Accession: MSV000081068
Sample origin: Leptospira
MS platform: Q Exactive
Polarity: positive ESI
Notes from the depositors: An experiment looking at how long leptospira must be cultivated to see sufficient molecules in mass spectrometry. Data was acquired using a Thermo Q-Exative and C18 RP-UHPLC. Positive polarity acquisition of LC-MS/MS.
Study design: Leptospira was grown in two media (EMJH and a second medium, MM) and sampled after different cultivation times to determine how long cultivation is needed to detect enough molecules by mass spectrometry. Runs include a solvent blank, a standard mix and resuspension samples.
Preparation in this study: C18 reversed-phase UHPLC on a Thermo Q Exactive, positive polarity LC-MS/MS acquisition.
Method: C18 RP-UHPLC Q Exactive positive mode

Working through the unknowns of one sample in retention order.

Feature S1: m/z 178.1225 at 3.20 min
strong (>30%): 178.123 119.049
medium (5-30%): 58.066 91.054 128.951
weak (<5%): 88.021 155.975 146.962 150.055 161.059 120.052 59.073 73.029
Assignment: Likely trimethyl(phenacyl)azanium, C[N+](C)(C)CC(=O)c1ccccc1 (C11H16NO, [M]+). This scan alone may not settle the call. (p = 0.72).
Peaks: m/z 178.123 C11H16NO+ (precursor); m/z 119.049 C8H7O+ (piece *CC(=O)c1ccccc1); m/z 91.054 C7H7+; m/z 58.066 C3H8N+ dimethyliminium
Possible structures for C11H16NO [M]+ (probability): trimethyl(phenacyl)azanium, C[N+](C)(C)CC(=O)c1ccccc1: 0.72; not listed: 0.28

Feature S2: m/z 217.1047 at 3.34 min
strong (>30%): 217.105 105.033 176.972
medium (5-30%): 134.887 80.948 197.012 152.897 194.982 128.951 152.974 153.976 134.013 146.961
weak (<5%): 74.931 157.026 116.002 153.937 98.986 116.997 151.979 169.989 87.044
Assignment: Unknown.

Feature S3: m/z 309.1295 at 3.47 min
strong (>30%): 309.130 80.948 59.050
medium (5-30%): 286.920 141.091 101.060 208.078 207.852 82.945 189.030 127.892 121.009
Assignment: Unassigned.

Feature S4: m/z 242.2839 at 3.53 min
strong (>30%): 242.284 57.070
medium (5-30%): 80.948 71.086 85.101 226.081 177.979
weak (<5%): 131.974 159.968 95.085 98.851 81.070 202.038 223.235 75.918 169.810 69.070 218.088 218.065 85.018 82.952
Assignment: Ion formula C16H36N+; adduct and structure open. This scan alone may not settle the call. (p = 0.98).
Peaks: m/z 242.284 C16H36N+ (precursor); m/z 85.101 C6H13+; m/z 71.086 C5H11+; m/z 69.070 C5H9+; m/z 57.070 C4H9+

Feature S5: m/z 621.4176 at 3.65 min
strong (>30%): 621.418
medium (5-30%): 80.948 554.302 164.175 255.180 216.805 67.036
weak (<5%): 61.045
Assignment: Ion formula C30H62NaO11+; adduct and structure open. This ion alone may not settle the call.

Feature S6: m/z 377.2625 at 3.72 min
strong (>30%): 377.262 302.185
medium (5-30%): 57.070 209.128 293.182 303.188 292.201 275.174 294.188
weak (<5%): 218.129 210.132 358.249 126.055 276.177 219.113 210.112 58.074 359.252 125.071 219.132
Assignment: Ranked ion formulas (unconfirmed): C18H37N2O6+, score 0.12.

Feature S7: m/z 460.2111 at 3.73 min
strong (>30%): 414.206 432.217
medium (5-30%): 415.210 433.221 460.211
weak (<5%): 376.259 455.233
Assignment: Neutral losses: CO to 432.217, CH2O2 to 414.206.

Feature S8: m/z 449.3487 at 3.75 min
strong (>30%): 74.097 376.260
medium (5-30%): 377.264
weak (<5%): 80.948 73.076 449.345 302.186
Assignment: Ranked ion formulas (unconfirmed): C25H45N4O3+, score 0.39.

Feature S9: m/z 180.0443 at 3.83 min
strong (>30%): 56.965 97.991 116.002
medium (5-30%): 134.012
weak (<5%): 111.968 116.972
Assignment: Probably not a sample metabolite as such: calcium adduct ion, CaC6H10N3O+. (p = 0.52)

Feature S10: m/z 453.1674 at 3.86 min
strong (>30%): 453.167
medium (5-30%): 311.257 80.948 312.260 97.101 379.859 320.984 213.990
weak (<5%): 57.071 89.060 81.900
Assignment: Unknown.

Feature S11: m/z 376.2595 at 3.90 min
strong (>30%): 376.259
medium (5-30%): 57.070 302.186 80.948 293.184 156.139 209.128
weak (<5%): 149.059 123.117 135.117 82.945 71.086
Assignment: Likely CC(C)(C)C(=O)Nc1cc(NC(=O)C(C)(C)C)cc(NC(=O)C(C)(C)C)c1 (C21H33N3O3, [M+H]+). This scan alone may not settle the call. (p = 0.71).
Peaks: m/z 376.259 C21H34N3O3+ (precursor); m/z 302.186 C17H24N3O2+; m/z 293.184 C16H25N2O3+; m/z 209.128 C11H17N2O2+; m/z 156.139 C9H18NO+; m/z 149.059 C9H9O2+; m/z 135.117 C10H15+; m/z 123.117 C9H15+; m/z 71.086 C5H11+; m/z 57.070 C4H9+ (piece *C(C)(C)C)
Possible structures for C21H33N3O3 [M+H]+ (probability): CC(C)(C)C(=O)Nc1cc(NC(=O)C(C)(C)C)cc(NC(=O)C(C)(C)C)c1: 0.71; not listed: 0.29

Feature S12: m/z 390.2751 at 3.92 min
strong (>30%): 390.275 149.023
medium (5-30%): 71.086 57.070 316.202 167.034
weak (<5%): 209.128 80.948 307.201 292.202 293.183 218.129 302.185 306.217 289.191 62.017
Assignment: Tentative composition C22H36N3O3+. This ion alone may not settle the call. (p = 0.63).
Peaks: m/z 390.275 C22H36N3O3+ (precursor); m/z 316.202 C18H26N3O2+; m/z 307.201 C17H27N2O3+; m/z 292.202 C16H26N3O2+; m/z 209.128 C11H17N2O2+; m/z 149.023 C8H5O3+; m/z 71.086 C5H11+; m/z 57.070 C4H9+

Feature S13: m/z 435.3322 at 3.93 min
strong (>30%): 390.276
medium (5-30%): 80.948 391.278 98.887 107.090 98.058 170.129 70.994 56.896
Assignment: Neutral losses: C2H7N to 390.276.

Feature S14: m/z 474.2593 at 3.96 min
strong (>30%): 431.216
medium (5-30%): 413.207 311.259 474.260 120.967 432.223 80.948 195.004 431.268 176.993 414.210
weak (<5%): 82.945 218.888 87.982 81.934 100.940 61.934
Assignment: Tentatively the lipid LPE 16:1 (C21H42NO7P, [M+Na]+). (p = 0.51).
Peaks: m/z 474.260 C21H42NNaO7P+ (precursor); m/z 431.216 C19H37NaO7P+; m/z 413.207 C19H35NaO6P+; m/z 311.259 C19H35O3+; m/z 195.004 C3H9NaO6P+; m/z 176.993 C3H7NaO5P+

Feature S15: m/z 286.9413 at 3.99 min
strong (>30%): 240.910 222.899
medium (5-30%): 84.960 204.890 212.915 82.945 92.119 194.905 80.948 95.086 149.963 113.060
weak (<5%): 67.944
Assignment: Reads as inorganic or metal-containing ion. (p = 0.80)

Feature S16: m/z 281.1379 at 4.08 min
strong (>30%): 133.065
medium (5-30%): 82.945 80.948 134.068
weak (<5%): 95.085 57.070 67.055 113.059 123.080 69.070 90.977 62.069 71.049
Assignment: Likely formula C15H20O5 ([M+H]+, ion C15H21O5+). (p = 0.85).
Peaks: m/z 133.065 C9H9O+; m/z 95.085 C7H11+

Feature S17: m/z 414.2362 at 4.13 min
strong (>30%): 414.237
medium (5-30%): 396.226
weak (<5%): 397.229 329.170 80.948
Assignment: Likely formula C21H33N3O4 ([M+Na]+, ion C21H33N3NaO4+). This ion alone may not settle the call. (p = 0.70).
Peaks: m/z 414.237 C21H33N3NaO4+ (precursor); m/z 396.226 C21H31N3NaO3+; m/z 329.170 C16H24N3NaO3+•

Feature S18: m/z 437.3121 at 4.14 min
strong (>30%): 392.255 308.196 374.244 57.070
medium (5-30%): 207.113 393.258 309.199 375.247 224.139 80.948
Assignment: Tentative composition C23H41N4O4+. (p = 0.54).
Peaks: m/z 392.255 C21H34N3O4+; m/z 374.244 C21H32N3O3+; m/z 308.196 C16H26N3O3+; m/z 224.139 C11H18N3O2+; m/z 207.113 C11H15N2O2+; m/z 57.070 C4H9+

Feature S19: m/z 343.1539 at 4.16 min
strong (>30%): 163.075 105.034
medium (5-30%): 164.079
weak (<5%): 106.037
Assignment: [M+H]+ of C20H22O5; probably Di(propylene glycol) dibenzoate, CC(COCC(C)OC(=O)c1ccccc1)OC(=O)c1ccccc1 or a near isomer. (p = 0.84).
Peaks: m/z 163.075 C10H11O2+; m/z 105.034 C7H5O+
Possible structures for C20H22O5 [M+H]+ (probability): Di(propylene glycol) dibenzoate, CC(COCC(C)OC(=O)c1ccccc1)OC(=O)c1ccccc1: 0.48; 2-(2-benzoyloxypropoxy)propyl benzoate, CC(COC(=O)c1ccccc1)OCC(C)OC(=O)c1ccccc1: 0.11; 3-(3-benzoyloxypropoxy)propyl benzoate, O=C(OCCCOCCCOC(=O)c1ccccc1)c1ccccc1: 0.10; 2-(1-benzoyloxypropan-2-yloxy)propyl benzoate, CC(COC(=O)c1ccccc1)OC(C)COC(=O)c1ccccc1: 0.09; not listed: 0.22

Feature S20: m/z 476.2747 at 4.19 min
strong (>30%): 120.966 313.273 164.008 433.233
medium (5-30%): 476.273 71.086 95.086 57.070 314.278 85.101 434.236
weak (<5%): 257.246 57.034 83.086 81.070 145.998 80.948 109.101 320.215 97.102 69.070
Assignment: Ion formula C21H44NNaO7P+; adduct and structure open. (p = 1.00).
Peaks: m/z 476.273 C21H44NNaO7P+ (precursor); m/z 433.233 C19H39NaO7P+; m/z 313.273 C19H37O3+; m/z 257.246 C16H33O2+; m/z 164.008 C2H8NNaO4P+; m/z 145.998 C2H6NNaO3P+; m/z 95.086 C7H11+; m/z 85.101 C6H13+; m/z 83.086 C6H11+; m/z 81.070 C6H9+; m/z 71.086 C5H11+; m/z 57.070 C4H9+; m/z 57.034 C3H5O+

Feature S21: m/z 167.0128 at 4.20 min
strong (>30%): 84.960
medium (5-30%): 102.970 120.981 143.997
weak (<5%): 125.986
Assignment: Reads as inorganic or metal-containing ion. (p = 0.80)

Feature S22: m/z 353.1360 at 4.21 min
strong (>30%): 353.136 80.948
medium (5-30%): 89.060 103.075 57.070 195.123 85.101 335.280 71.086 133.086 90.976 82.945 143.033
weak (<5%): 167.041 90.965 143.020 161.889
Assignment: Unknown.
